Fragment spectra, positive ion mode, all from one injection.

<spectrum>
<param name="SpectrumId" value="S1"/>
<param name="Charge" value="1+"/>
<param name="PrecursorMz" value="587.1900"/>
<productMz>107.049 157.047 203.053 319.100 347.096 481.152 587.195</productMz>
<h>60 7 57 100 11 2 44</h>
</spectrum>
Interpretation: Formula candidates: C31H32NaO10+ (93% of fragment height). Retention 1.4 min.

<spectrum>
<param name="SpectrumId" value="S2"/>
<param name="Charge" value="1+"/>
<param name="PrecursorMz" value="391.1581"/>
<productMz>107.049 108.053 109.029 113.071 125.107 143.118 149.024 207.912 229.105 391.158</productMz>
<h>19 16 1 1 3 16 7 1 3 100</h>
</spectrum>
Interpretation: Ion formula C15H28NaO10+; adduct and structure open. Another ion of the same compound would help confirm this. Retention 1.5 min.

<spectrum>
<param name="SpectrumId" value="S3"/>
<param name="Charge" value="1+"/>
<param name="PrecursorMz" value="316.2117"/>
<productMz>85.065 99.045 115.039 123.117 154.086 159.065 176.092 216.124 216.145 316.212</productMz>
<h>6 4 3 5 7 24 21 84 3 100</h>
<ann>"C5H9O+" "C5H7O2+" "" "C9H15+" "C8H12NO2+" "C7H11O4+" "C7H14NO4+" "C10H18NO4+" "" "C16H30NO5+ precursor"</ann>
</spectrum>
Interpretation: [M+H]+ of C16H29NO5; best candidate, uncertain: COC(=O)CCC(=O)OCCN1C(C)(C)CC(O)CC1(C)C. Confidence 0.65. Retention 1.5 min.
Structure candidates for C16H29NO5 [M+H]+, most likely first: COC(=O)CCC(=O)OCCN1C(C)(C)CC(O)CC1(C)C, p=65%; C=C(CC(=O)OC)OOCCN1C(C)(C)CC(O)CC1(C)C, p=6%; COC(=O)CCC(=O)OCCN1C(C)(C)CCC(O)C1(C)C, p=3%; none of these, p=26%

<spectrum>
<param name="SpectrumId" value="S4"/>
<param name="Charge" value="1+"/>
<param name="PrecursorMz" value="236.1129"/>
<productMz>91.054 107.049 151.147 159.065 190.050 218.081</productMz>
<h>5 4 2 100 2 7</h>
<ann>"C7H7+" "" "" "C7H11O4+ loss of C2H7NO2" "" ""</ann>
</spectrum>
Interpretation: [M+NH4]+ of C9H14O6; probably triacetin, CC(=O)OCC(COC(C)=O)OC(C)=O or a near isomer. Confidence 0.82. Retention 1.5 min.
Structure candidates for C9H14O6 [M+NH4]+, most likely first: triacetin, CC(=O)OCC(COC(C)=O)OC(C)=O, p=45%; none of these, p=55%

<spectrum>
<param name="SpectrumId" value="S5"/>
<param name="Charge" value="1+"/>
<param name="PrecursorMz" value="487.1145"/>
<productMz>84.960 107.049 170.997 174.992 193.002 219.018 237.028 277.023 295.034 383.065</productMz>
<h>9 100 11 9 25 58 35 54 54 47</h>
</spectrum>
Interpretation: Low-mass fragments fit 107.049 C7H7O+. Formula candidates: C18H23N4O10S+ (96% of fragment height). Retention 1.5 min.

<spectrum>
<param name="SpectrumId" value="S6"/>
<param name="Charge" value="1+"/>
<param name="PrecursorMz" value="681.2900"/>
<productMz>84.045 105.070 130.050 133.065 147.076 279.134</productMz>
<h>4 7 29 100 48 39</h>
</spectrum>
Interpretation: Low-mass fragments fit 147.076 C5H11N2O3+, 130.050 C5H8NO3+, 105.070 C8H9+. Formula candidates: C32H45N2O14+ (100% of fragment height). Retention 1.6 min.

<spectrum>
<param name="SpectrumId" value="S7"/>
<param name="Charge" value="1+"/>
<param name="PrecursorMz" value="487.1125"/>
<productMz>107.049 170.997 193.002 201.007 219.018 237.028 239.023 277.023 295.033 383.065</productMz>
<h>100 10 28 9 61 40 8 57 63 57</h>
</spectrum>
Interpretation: Formula candidates: C18H23N4O10S+ (97% of fragment height); C20H24ClN2O10+ (94% of fragment height). Retention 1.6 min.

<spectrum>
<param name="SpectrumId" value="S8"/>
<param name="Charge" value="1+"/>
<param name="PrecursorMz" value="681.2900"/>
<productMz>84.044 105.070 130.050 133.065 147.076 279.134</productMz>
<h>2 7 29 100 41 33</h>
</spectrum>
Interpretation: Low-mass fragments fit 147.076 C5H11N2O3+, 130.050 C5H8NO3+, 105.070 C8H9+. Formula candidates: C32H45N2O14+ (91% of fragment height). Retention 1.6 min.

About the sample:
Organism: Cucumis melo
Mass spectrometer: Q Exactive
Treatment: Pseudomonas 1606 and 3610 together
Material: root
Dataset: bacterized plants
